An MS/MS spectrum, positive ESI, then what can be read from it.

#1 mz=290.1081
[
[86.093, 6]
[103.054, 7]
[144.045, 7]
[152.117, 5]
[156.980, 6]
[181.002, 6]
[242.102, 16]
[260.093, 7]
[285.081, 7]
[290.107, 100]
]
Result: Mass differences fit CH4S to 242.102. Formula: undetermined. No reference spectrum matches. Retention time: 2.1 min.

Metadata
Source: Homo sapiens
Mass spectrometer: impact
Sample metadata: extract: ethanol-water (9:1); time: day 12; clinical group: healthy; method: C18 reverse phase, ESI positive, Maxis Impact HD; material: feces
Title: Malawi Legume Study
